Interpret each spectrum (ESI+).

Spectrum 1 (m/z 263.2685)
132.1380 999 (C7H18NO+)
104.9919 29
146.1538 22
Ion formula probably C14H35N2O2+. Elutes at 25.9 min.

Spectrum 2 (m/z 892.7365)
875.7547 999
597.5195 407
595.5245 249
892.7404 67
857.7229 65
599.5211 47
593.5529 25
Ion formula probably C57H98NO6+. This scan alone may not settle the call. Some main peaks are unassigned, so the spectrum may be mixed. Elutes at 26.0 min.

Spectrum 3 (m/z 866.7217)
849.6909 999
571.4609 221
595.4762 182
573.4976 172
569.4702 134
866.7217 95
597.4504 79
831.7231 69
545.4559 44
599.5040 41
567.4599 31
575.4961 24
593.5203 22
Ion formula probably C55H96NO6+. This scan alone may not settle the call. Elutes at 26.0 min.

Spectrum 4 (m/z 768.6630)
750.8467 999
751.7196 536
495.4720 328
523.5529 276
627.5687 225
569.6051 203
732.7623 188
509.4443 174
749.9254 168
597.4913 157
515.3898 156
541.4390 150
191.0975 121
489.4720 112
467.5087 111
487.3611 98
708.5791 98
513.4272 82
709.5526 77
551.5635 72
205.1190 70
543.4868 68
Ion formula probably C53H86NO2+. This scan alone may not settle the call. Elutes at 26.0 min.

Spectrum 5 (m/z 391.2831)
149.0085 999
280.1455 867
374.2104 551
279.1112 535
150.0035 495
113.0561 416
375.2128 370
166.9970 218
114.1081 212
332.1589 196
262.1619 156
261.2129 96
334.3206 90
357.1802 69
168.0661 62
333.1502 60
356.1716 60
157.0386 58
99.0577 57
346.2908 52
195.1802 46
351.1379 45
Composition C24H39O4+; not identified further. This scan alone may not settle the call. Some main peaks are unassigned, so the spectrum may be mixed. Elutes at 26.1 min.

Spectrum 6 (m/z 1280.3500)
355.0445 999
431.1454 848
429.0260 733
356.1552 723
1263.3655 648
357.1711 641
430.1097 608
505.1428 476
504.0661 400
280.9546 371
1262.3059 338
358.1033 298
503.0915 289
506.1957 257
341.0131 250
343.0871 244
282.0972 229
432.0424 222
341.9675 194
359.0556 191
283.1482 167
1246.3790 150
Reads as siloxane background ion. This scan alone may not settle the call. Elutes at 26.2 min.

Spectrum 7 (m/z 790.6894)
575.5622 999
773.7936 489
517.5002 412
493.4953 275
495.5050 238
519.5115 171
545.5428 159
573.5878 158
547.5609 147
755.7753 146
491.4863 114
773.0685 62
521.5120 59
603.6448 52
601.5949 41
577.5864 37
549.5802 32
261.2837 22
Ion formula probably C49H92NO6+. Elutes at 26.3 min.

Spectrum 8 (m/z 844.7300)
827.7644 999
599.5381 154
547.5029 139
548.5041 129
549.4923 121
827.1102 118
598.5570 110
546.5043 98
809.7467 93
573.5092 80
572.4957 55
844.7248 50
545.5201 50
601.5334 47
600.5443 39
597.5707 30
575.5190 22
Ion formula probably C53H96NO6+. What was isolated is the M+2 isotope of that ion. Elutes at 26.4 min.

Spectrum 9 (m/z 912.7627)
601.5175 999 (C39H69O4+)
265.2518 79 (C18H33O+)
95.0851 71 (C7H11+)
135.1165 63 (C10H15+)
109.1008 59 (C8H13+)
263.2363 55 (C18H31O+)
121.1009 47 (C9H13+)
123.1164 45 (C9H15+)
339.2885 31
93.0694 28
133.1007 28
149.1324 26
97.1007 26
217.1948 24
184.0729 24
107.0852 22
147.1166 22
603.5296 21
337.2722 20
Ion formula probably C57H102NO7+. Elutes at 26.4 min.

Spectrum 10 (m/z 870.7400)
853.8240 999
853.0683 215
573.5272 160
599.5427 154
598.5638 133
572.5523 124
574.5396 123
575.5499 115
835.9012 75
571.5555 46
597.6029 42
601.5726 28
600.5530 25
Ion formula probably C55H98NO6+. What was isolated is the M+2 isotope of that ion. Elutes at 26.4 min.

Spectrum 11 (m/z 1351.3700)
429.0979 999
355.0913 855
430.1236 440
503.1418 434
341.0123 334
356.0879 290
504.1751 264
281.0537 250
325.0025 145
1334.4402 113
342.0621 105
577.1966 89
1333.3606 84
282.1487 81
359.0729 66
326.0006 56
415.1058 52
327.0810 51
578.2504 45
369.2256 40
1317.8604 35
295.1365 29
Reads as siloxane background ion. This scan alone may not settle the call. Elutes at 26.4 min.

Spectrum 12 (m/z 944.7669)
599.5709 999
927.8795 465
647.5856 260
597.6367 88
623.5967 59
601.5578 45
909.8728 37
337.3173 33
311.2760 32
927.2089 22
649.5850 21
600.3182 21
Ion formula probably C61H102NO6+. Elutes at 26.5 min.

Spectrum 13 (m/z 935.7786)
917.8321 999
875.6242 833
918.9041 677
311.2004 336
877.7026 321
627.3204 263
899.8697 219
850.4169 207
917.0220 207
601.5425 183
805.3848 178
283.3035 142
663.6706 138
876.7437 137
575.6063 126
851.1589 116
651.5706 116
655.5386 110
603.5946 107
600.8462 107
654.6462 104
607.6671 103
Ion formula probably C59H103N2O6+. This ion alone may not settle the call. Elutes at 26.5 min.

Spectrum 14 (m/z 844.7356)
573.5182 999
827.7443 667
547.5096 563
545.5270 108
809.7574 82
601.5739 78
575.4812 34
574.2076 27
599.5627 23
Ion formula probably C53H98NO6+. This scan alone may not settle the call. Elutes at 26.7 min.

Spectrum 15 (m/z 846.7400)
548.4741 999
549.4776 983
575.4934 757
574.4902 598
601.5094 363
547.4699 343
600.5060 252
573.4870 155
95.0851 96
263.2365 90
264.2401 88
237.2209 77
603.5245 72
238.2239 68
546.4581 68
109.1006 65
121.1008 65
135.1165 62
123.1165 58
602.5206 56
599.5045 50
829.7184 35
Composition C53H98NO6+; not identified further. What was isolated is the M+2 isotope of that ion. Elutes at 26.7 min.

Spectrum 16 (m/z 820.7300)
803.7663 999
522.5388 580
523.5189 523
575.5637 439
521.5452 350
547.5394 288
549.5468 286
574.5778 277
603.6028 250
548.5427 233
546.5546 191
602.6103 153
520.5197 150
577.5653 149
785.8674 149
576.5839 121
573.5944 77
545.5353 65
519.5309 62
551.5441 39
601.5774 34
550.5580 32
Ion formula probably C51H96NO6+. What was isolated is the M+2 isotope of that ion. Elutes at 26.8 min.

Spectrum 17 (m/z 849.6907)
849.6931 999 (C53H94NaO6+ precursor)
569.4537 210
547.4720 192 (C35H63O4+)
621.4849 98 (C39H66NaO4+)
595.4697 87
573.4869 72 (C37H65O4+)
599.5033 72 (C39H67O4+)
570.4573 69
548.4749 56
622.4886 36
596.4734 31
600.5070 25
574.4908 24
95.0852 20 (C7H11+)
263.2367 19 (C18H31O+)
303.2294 16 (C18H32NaO2+)
109.1009 14 (C8H13+)
123.1167 13 (C9H15+)
567.4391 11
237.2211 11 (C16H29O+)
623.4996 11
121.1011 10 (C9H13+)
Ion formula probably C53H94NaO6+. Elutes at 26.8 min.

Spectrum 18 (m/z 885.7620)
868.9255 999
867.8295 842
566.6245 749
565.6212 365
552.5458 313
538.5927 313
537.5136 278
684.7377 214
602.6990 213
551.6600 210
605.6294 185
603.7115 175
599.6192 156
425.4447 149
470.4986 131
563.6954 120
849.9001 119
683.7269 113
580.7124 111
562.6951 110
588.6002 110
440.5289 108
Ion formula probably C55H101N2O6+. This ion alone may not settle the call. Elutes at 26.8 min.

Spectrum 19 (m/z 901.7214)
621.5571 999
623.5566 261 (C37H76NaO5+)
619.5548 237
883.8762 80
622.4779 69
599.5613 53 (C37H75O5+)
884.8635 35
Ion formula probably C57H98NaO6+. Elutes at 26.9 min.

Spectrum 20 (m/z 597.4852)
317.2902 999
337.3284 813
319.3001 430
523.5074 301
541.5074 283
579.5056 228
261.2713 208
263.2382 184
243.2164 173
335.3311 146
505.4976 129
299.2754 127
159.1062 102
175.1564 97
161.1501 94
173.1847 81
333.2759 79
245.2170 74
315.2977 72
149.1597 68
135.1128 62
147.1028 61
Ion formula probably C39H65O4+. Elutes at 27.0 min.

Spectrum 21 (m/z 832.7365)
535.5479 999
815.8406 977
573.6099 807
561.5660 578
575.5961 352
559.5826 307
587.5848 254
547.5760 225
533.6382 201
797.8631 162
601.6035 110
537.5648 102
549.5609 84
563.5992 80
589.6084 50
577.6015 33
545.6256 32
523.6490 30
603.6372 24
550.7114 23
Ion formula probably C52H98NO6+. Elutes at 27.1 min.

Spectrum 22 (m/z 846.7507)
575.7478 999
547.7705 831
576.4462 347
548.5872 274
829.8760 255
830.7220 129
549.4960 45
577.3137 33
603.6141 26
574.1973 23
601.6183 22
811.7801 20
Ion formula probably C53H100NO6+. Some main peaks are unassigned, so the spectrum may be mixed. Elutes at 27.2 min.

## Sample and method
Species: Homo sapiens
MS platform: LTQ Velos ETD
Method: LC-MS/MS lipidomics positive mode
Material: blood plasma
Clinical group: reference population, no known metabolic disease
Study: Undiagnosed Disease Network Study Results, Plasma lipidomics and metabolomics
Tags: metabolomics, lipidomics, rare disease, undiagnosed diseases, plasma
